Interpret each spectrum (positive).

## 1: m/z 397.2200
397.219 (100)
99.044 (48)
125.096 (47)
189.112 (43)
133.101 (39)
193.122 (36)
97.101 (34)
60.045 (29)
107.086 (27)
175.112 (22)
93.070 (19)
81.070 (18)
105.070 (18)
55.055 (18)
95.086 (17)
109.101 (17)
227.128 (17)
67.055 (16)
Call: Ion formula probably C19H34NaO7+. This ion alone may not settle the call. RT = 215 s.
Peak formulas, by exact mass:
- 397.219 C19H34NaO7+ (precursor)
- 227.128 C12H19O4+
- 193.122 C12H17O2+
- 189.112 C9H17O4+
- 175.112 C12H15O+
- 133.101 C10H13+
- 125.096 C8H13O+
- 109.101 C8H13+
- 107.086 C8H11+
- 105.070 C8H9+
- 99.044 C5H7O2+
- 97.101 C7H13+
- 95.086 C7H11+
- 93.070 C7H9+
- 81.070 C6H9+
- 67.055 C5H7+
- 55.055 C4H7+

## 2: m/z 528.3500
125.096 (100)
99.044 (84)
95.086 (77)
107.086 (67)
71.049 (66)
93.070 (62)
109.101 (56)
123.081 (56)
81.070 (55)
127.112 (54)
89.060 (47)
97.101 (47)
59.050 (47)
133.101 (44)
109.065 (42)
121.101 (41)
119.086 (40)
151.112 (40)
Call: Ion C28H50NO8+, likely [M+NH4]+ of C28H46O8; structure open. RT = 216 s.
Peak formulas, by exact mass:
- 151.112 C10H15O+
- 133.101 C10H13+
- 127.112 C8H15O+
- 125.096 C8H13O+
- 121.101 C9H13+
- 119.086 C9H11+
- 109.101 C8H13+
- 109.065 C7H9O+
- 107.086 C8H11+
- 99.044 C5H7O2+
- 97.101 C7H13+
- 95.086 C7H11+
- 93.070 C7H9+
- 81.070 C6H9+
- 71.049 C4H7O+
- 59.050 C3H7O+

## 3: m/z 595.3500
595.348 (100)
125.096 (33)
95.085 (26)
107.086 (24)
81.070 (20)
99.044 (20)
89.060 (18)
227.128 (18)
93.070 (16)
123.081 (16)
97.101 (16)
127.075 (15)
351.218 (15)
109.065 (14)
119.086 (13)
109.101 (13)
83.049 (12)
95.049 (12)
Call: Ion formula probably C32H51O10+. A better scan would help confirm this. RT = 215 s.
Peak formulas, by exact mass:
- 595.348 C32H51O10+ (precursor)
- 351.218 C20H31O5+
- 227.128 C12H19O4+
- 127.075 C7H11O2+
- 125.096 C8H13O+
- 119.086 C9H11+
- 109.101 C8H13+
- 109.065 C7H9O+
- 107.086 C8H11+
- 99.044 C5H7O2+
- 97.101 C7H13+
- 95.085 C7H11+
- 95.049 C6H7O+
- 93.070 C7H9+
- 89.060 C4H9O2+
- 83.049 C5H7O+
- 81.070 C6H9+

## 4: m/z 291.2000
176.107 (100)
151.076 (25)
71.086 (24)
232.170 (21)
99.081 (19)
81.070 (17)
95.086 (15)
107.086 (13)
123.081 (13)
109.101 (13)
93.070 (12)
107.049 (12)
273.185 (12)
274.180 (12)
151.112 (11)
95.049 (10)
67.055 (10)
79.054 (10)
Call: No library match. No formula scored well. By mass alone: 81.070 C6H9+, 79.054 C6H7+, 71.086 C5H11+, 67.055 C5H7+. RT = 216 s

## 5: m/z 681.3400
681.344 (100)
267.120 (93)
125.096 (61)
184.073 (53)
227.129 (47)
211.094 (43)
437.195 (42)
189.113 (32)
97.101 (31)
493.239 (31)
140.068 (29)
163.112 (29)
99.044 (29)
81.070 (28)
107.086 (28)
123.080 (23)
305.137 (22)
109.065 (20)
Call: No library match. No formula scored well. By mass alone: 107.086 C8H11+, 97.101 C7H13+, 81.070 C6H9+. RT = 216 s

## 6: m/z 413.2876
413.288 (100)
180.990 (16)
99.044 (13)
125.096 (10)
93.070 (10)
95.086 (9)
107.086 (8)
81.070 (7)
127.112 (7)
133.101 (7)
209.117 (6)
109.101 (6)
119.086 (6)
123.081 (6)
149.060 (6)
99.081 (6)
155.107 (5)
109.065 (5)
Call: Ion formula probably C23H41O6+. A better scan would help confirm this. RT = 215 s.
Peak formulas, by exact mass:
- 413.288 C23H41O6+ (precursor)
- 209.117 C12H17O3+
- 155.107 C9H15O2+
- 149.060 C9H9O2+
- 133.101 C10H13+
- 127.112 C8H15O+
- 125.096 C8H13O+
- 119.086 C9H11+
- 109.101 C8H13+
- 109.065 C7H9O+
- 107.086 C8H11+
- 99.081 C6H11O+
- 99.044 C5H7O2+
- 95.086 C7H11+
- 93.070 C7H9+
- 81.070 C6H9+

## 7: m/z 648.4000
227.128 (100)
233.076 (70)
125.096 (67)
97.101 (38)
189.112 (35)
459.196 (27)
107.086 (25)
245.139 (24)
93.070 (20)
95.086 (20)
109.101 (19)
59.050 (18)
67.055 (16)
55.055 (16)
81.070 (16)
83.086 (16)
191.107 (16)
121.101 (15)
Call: Ion C32H58NO12+, likely [M+NH4]+ of C32H54O12; structure open. A better scan would help confirm this. RT = 215 s.
Peak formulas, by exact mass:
- 245.139 C12H21O5+
- 227.128 C12H19O4+
- 191.107 C12H15O2+
- 189.112 C9H17O4+
- 125.096 C8H13O+
- 121.101 C9H13+
- 109.101 C8H13+
- 107.086 C8H11+
- 97.101 C7H13+
- 95.086 C7H11+
- 93.070 C7H9+
- 83.086 C6H11+
- 81.070 C6H9+
- 67.055 C5H7+
- 59.050 C3H7O+
- 55.055 C4H7+

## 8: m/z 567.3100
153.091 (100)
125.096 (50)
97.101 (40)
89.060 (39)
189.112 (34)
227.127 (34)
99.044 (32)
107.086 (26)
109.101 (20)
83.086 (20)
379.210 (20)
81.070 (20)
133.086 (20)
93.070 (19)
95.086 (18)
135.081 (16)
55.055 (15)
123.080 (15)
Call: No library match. No formula scored well. By mass alone: 109.101 C8H13+, 107.086 C8H11+, 97.101 C7H13+, 95.086 C7H11+, 93.070 C7H9+, 89.060 C4H9O2+, 83.086 C6H11+, 81.070 C6H9+, 55.055 C4H7+. Often a marker: 89.060 (polyethylene glycol unit); isomers are possible. RT = 216 s

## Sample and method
Source: Homo sapiens
MS platform: Q Exactive
Run details: extract: ethanol-water (9:1); material: arm skin swab; time: day 2; method: C18 reverse phase, positive ESI, Q Exactive
